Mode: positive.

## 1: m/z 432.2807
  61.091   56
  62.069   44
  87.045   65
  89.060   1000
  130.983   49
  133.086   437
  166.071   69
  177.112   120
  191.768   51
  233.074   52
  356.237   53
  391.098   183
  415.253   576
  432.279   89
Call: [M+NH4]+ of C18H38O10, probably Nonaethylene glycol, OCCOCCOCCOCCOCCOCCOCCOCCOCCO. Confidence 0.85. It comes off at 75 s.
Annotated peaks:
m/z 432.279 C18H42NO10+ precursor
m/z 415.253 C18H39O10+ (NH3 lost)
m/z 177.112 C8H17O4+
m/z 166.071 C5H12NO5+
m/z 133.086 C6H13O3+
m/z 89.060 C4H9O2+
m/z 87.045 C4H7O2+
Possible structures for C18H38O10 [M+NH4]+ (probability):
Nonaethylene glycol, OCCOCCOCCOCCOCCOCCOCCOCCOCCO (0.85)
not listed (0.15)

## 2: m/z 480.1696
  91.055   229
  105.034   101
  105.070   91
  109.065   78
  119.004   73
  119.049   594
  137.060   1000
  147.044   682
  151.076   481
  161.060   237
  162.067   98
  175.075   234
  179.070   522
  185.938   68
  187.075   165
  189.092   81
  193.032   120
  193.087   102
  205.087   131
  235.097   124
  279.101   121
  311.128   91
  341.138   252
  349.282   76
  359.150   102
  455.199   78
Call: Ion formula probably C23H30NO8S+. Confidence 0.79. It comes off at 75 s.
Annotated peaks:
m/z 359.150 C20H23O6+
m/z 341.138 C20H21O5+
m/z 311.128 C19H19O4+
m/z 279.101 C18H15O3+
m/z 235.097 C13H15O4+
m/z 205.087 C12H13O3+
m/z 193.087 C11H13O3+
m/z 193.032 C10H9O2S+
m/z 187.075 C12H11O2+
m/z 179.070 C10H11O3+
m/z 175.075 C11H11O2+
m/z 161.060 C10H9O2+
m/z 151.076 C9H11O2+
m/z 147.044 C9H7O2+
m/z 137.060 C8H9O2+
m/z 119.049 C8H7O+
m/z 109.065 C7H9O+
m/z 105.070 C8H9+
m/z 105.034 C7H5O+
m/z 91.055 C7H7+

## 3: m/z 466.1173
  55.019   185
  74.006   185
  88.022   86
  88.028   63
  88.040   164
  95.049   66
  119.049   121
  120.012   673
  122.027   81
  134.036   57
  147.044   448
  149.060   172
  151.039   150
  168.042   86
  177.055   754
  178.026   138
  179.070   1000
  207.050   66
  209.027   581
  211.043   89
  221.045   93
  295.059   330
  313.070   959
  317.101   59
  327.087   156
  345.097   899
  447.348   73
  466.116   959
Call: Ranked ion formulas (unconfirmed): C21H24NO9S+ (score 0.72, explains 100%). Assuming C21H24NO9S+: fragment formulas: 345.097 C18H17O7+, 327.087 C18H15O6+, 317.101 C17H17O6+, 313.070 C17H13O6+, 295.059 C17H11O5+, 221.045 C11H9O5+, 211.043 C10H11O3S+, 209.027 C10H9O3S+, 207.050 C7H11O7+, 179.070 C10H11O3+, 177.055 C10H9O3+, 151.039 C8H7O3+, 149.060 C9H9O2+, 147.044 C9H7O2+, 119.049 C8H7O+, 95.049 C6H7O+, 55.019 C3H3O+. It comes off at 76 s.

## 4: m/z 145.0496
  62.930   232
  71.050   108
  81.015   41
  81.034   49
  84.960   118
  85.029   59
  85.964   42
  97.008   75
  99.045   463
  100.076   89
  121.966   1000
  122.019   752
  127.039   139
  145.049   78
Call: The ion is C6H9O4+. Much of the strong signal is not assigned to this ion. It comes off at 78 s.

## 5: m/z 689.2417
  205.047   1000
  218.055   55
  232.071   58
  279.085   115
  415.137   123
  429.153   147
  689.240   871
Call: Likely formula C32H42O15 ([M+Na]+, ion C32H42NaO15+). Confidence 0.81. It comes off at 78 s.
Annotated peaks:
m/z 689.240 C32H42NaO15+ precursor
m/z 429.153 C21H26NaO8+
m/z 415.137 C20H24NaO8+
m/z 205.047 C9H10NaO4+
Possible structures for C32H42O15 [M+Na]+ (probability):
COc1cc(C(O)C(CO)Oc2c(OC)cc(C(O)C(CO)Oc3c(OC)cc(C(O)C(O)CO)cc3OC)cc2OC)ccc1O (in silico) (0.13)
not listed (0.87)

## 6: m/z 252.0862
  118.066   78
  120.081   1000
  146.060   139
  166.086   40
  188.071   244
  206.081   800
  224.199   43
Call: [M+H]+ of C12H13NO5, probably n-carboxyacetyl-d-phenylalanine, O=C(O)CC(=O)NC(Cc1ccccc1)C(=O)O. Confidence 0.75. It comes off at 80 s.
Annotated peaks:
m/z 206.081 C11H12NO3+ (CH2O2 lost)
m/z 188.071 C11H10NO2+ (CH2O2 + H2O lost)
m/z 166.086 C9H12NO2+ (C3H2O3 lost)
m/z 146.060 C9H8NO+
m/z 120.081 C8H10N+ phenylalanine immonium
m/z 118.066 C8H8N+
Possible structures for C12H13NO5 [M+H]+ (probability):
n-carboxyacetyl-d-phenylalanine, O=C(O)CC(=O)NC(Cc1ccccc1)C(=O)O (0.75)
not listed (0.25)

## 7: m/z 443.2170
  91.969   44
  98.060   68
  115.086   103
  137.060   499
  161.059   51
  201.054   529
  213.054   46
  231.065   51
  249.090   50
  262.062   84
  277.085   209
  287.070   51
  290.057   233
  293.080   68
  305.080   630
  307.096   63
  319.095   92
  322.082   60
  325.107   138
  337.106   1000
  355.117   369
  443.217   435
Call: Ion formula probably C24H31N2O6+. It comes off at 89 s.

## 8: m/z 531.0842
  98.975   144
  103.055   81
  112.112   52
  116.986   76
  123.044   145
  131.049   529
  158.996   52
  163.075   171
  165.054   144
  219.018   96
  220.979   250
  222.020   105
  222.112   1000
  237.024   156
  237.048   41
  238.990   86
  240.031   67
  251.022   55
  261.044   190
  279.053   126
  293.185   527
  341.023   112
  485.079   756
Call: Mass differences fit CH2O2 to 485.079. Low-mass fragments fit 123.044 C7H7O2+, 112.112 C7H14N+, 103.055 C8H7+. It comes off at 90 s.

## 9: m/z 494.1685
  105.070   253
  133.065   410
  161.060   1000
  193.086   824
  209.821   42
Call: Likely formula C20H28O11S ([M+NH4]+, ion C20H32NO11S+). Another ion of the same compound would help confirm this. Confidence 0.77. It comes off at 91 s.
Annotated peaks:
m/z 193.086 C11H13O3+
m/z 161.060 C10H9O2+
m/z 133.065 C9H9O+
m/z 105.070 C8H9+

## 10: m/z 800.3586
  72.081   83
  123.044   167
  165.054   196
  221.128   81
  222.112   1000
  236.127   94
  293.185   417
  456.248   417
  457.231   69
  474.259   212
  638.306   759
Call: Likely formula C40H53N3O14 ([M+H]+, ion C40H54N3O14+). Likely class: Phenols. Confidence 0.86. It comes off at 92 s.
Annotated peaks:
m/z 474.259 C25H36N3O6+
m/z 293.185 C16H25N2O3+
m/z 222.112 C12H16NO3+
m/z 221.128 C12H17N2O2+
m/z 165.054 C9H9O3+
m/z 123.044 C7H7O2+
m/z 72.081 C4H10N+

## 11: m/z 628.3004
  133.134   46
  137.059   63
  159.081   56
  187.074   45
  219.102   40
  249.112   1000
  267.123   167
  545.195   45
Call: Likely formula C30H42O13 ([M+NH4]+, ion C30H46NO13+). Confidence 0.77. It comes off at 94 s.
Annotated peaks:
m/z 267.123 C14H19O5+
m/z 249.112 C14H17O4+
m/z 219.102 C13H15O3+
m/z 159.081 C11H11O+
m/z 137.059 C8H9O2+

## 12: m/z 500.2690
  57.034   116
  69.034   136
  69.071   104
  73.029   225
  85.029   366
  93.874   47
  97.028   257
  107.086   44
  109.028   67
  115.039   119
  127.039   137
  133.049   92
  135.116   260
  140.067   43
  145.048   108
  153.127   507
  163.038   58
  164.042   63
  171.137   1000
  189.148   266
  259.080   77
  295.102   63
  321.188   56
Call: Likely formula C21H38O12 ([M+NH4]+, ion C21H42NO12+). Confidence 0.99. It comes off at 96 s.
Annotated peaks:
m/z 295.102 C11H19O9+
m/z 189.148 C10H21O3+
m/z 163.038 C9H7O3+
m/z 153.127 C10H17O+
m/z 135.116 C10H15+
m/z 133.049 C5H9O4+
m/z 127.039 C6H7O3+
m/z 115.039 C5H7O3+
m/z 109.028 C6H5O2+
m/z 107.086 C8H11+
m/z 97.028 C5H5O2+
m/z 85.029 C4H5O2+
m/z 73.029 C3H5O2+
m/z 69.071 C5H9+
m/z 69.034 C4H5O+
m/z 57.034 C3H5O+

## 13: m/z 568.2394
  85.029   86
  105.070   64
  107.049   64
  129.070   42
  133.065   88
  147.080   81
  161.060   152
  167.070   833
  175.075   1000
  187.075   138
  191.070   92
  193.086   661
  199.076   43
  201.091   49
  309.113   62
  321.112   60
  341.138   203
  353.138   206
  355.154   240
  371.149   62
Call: [M+NH4]+ of C27H34O12; a weak lead is COc1cc(C2Oc3c(OC)cc(C=CCO)cc3C2COC2OC(CO)C(O)C(O)C2O)cc(OC)c1O or something close to it. Confidence 0.52. It comes off at 99 s.
Annotated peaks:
m/z 371.149 C21H23O6+
m/z 355.154 C21H23O5+
m/z 341.138 C20H21O5+
m/z 309.113 C19H17O4+
m/z 201.091 C13H13O2+
m/z 199.076 C13H11O2+
m/z 193.086 C11H13O3+
m/z 191.070 C11H11O3+
m/z 187.075 C12H11O2+
m/z 175.075 C11H11O2+
m/z 167.070 C9H11O3+
m/z 161.060 C10H9O2+
m/z 147.080 C10H11O+
m/z 133.065 C9H9O+
m/z 129.070 C10H9+
m/z 107.049 C7H7O+
m/z 105.070 C8H9+
m/z 85.029 C4H5O2+

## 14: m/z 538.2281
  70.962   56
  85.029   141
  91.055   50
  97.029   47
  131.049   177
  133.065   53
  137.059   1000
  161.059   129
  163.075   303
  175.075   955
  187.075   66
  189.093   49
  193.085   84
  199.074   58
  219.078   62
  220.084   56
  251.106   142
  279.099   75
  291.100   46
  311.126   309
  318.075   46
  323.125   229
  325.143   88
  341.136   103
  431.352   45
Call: [M+NH4]+ of C26H32O11; a weak lead is COc1cc(C2Oc3c(OC)cc(C=CCO)cc3C2COC2OC(CO)C(O)C(O)C2O)ccc1O or something close to it. Likely class: 2-arylbenzofuran flavonoids. Confidence 0.52. It comes off at 100 s.
Annotated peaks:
m/z 325.143 C20H21O4+
m/z 187.075 C12H11O2+
m/z 175.075 C11H11O2+
m/z 163.075 C10H11O2+
m/z 161.059 C10H9O2+
m/z 137.059 C8H9O2+
m/z 133.065 C9H9O+
m/z 131.049 C9H7O+
m/z 97.029 C5H5O2+
m/z 91.055 C7H7+
m/z 85.029 C4H5O2+
Possible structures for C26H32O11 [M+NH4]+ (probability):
Dehydrodiconiferyl alcohol 4-O-beta-D-glucopyranoside, COc1cc(C2Oc3c(OC)cc(C=CCO)cc3C2CO)ccc1OC1OC(CO)C(O)C(O)C1O (0.30)
COc1cc(C2Oc3c(OC)cc(C=CCO)cc3C2COC2OC(CO)C(O)C(O)C2O)ccc1O (0.05)
COc1cc(C2Oc3c(OC)cc(C=CCOC4OC(CO)C(O)C(O)C4O)cc3C2CO)ccc1O (0.05)
not listed (0.60)

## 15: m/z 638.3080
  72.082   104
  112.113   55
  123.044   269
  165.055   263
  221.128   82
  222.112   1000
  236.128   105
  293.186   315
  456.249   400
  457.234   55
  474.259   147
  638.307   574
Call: Tentatively O=C(CCc1ccc(O)c(O)c1)NCCCCN(CCCNC(=O)CCc1ccc(O)c(O)c1)C(=O)CCc1ccc(O)c(O)c1 (C34H43N3O9, [M+H]+). Confidence 0.56. It comes off at 101 s.
Annotated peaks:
m/z 638.307 C34H44N3O9+ precursor
m/z 457.234 C25H33N2O6+
m/z 456.249 C25H34N3O5+
m/z 293.186 C16H25N2O3+
m/z 236.128 C13H18NO3+
m/z 222.112 C12H16NO3+
m/z 221.128 C12H17N2O2+
m/z 165.055 C9H9O3+
m/z 123.044 C7H7O2+
m/z 112.113 C7H14N+
m/z 72.082 C4H10N+
Possible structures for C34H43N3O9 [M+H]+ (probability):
O=C(CCc1ccc(O)c(O)c1)NCCCCN(CCCNC(=O)CCc1ccc(O)c(O)c1)C(=O)CCc1ccc(O)c(O)c1 (0.56)
O=C(CCc1ccc(O)c(O)c1)NCCCNCCCCN(C(=O)CCc1ccc(O)c(O)c1)C(=O)CCc1ccc(O)c(O)c1 (in silico) (0.03)
not listed (0.41)

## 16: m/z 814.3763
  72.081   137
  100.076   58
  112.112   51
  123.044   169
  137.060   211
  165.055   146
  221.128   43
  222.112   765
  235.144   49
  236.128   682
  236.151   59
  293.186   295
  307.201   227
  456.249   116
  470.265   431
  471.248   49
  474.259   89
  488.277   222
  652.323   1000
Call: Likely formula C41H55N3O14 ([M+H]+, ion C41H56N3O14+). Confidence 0.89. It comes off at 102 s.
Annotated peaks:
m/z 652.323 C35H46N3O9+
m/z 488.277 C26H38N3O6+
m/z 474.259 C25H36N3O6+
m/z 471.248 C26H35N2O6+
m/z 470.265 C26H36N3O5+
m/z 456.249 C25H34N3O5+
m/z 307.201 C17H27N2O3+
m/z 293.186 C16H25N2O3+
m/z 236.128 C13H18NO3+
m/z 235.144 C13H19N2O2+
m/z 222.112 C12H16NO3+
m/z 221.128 C12H17N2O2+
m/z 165.055 C9H9O3+
m/z 137.060 C8H9O2+
m/z 123.044 C7H7O2+
m/z 112.112 C7H14N+
m/z 100.076 C5H10NO+
m/z 72.081 C4H10N+

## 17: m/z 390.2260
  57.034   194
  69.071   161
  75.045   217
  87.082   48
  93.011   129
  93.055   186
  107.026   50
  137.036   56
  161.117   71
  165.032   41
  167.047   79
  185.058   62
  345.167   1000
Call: Mass differences fit C2H7N to 345.167. Low-mass fragments fit 93.055 C3H9O3+, 75.045 C3H7O2+, 69.071 C5H9+. It comes off at 104 s.

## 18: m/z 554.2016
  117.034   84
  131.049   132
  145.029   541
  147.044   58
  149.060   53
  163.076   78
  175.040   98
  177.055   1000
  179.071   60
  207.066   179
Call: Ranked ion formulas (unconfirmed): C29H32NO10+ (score 0.69, explains 94%). Assuming C29H32NO10+: assigned ions: 207.066 C11H11O4+, 179.071 C10H11O3+, 177.055 C10H9O3+, 175.040 C10H7O3+, 163.076 C10H11O2+, 149.060 C9H9O2+, 147.044 C9H7O2+, 145.029 C9H5O2+, 131.049 C9H7O+, 117.034 C8H5O+. It comes off at 104 s.

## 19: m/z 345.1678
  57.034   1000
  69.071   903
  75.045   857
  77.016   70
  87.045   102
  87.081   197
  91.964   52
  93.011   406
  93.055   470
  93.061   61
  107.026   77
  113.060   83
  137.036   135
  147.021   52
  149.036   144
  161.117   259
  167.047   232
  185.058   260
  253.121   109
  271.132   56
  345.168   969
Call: Low-mass fragments fit 93.055 C3H9O3+, 87.081 C5H11O+, 87.045 C4H7O2+, 75.045 C3H7O2+, 69.071 C5H9+. It comes off at 105 s.

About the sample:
Sample origin: Solanum tuberosum
MS platform: Orbitrap
Material: tuber skin (periderm)
Extract: methanol with 1% acetic acid
